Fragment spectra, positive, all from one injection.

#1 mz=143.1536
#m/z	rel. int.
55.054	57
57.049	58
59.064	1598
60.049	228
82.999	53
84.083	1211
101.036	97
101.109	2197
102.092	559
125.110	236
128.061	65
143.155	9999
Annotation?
Tentative composition C8H19N2+. The call may need more than this one scan. Retention time: 3.8 min.

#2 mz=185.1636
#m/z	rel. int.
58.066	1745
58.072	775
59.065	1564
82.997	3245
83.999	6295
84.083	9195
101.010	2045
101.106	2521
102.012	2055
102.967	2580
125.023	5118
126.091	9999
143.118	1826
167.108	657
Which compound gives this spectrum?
Tentative composition C10H21N2O+. The call may need more than this one scan. Retention time: 3.8 min.

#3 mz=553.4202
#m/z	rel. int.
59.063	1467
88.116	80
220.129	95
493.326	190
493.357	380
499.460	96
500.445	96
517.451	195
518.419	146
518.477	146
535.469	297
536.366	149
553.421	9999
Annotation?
Tentative composition C31H57N2O6+. This ion alone may not settle the call. Retention time: 3.8 min.

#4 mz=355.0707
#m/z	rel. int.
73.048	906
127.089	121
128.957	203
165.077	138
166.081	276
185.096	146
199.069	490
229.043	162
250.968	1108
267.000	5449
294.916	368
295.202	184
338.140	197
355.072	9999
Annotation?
Likely siloxane background ion. Estimated probability 0.95. Retention time: 3.8 min.

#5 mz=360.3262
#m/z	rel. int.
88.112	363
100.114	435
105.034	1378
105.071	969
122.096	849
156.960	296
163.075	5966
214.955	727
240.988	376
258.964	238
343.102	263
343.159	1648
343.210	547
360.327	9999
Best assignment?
The ion is C24H42NO+. Retention time: 3.8 min.

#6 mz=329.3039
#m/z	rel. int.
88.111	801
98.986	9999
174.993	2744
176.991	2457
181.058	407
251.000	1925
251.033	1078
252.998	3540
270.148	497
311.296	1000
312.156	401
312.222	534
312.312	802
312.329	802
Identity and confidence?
Ion C20H41O3+, likely [M+H]+ of C20H40O3; structure open. Much of the strong signal is not assigned to this ion. Retention time: 3.9 min.

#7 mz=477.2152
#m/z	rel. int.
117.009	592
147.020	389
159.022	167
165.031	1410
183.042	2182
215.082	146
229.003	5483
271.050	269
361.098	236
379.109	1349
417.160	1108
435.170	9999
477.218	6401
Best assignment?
Tentative composition C22H39O7P2+. Likely class: Benzene and substituted derivatives. Estimated probability 0.74. Retention time: 3.9 min.
Assigned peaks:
m/z 165.031 C5H10O4P+
m/z 229.003 C5H11O6P2+
m/z 379.109 C15H25O7P2+ loss of C7H14
m/z 417.160 C19H31O6P2+ loss of C3H8O
m/z 435.170 C19H33O7P2+ loss of C3H6
m/z 477.218 precursor

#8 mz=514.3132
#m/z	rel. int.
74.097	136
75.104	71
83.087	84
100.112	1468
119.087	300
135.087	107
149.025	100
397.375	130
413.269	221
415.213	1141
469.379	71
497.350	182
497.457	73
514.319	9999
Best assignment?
Low-mass fragments fit 100.112 C6H14N+, 74.097 C4H12N+. No formula scored well. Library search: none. Retention time: 3.9 min.

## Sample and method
Run type: pooled QC
Method: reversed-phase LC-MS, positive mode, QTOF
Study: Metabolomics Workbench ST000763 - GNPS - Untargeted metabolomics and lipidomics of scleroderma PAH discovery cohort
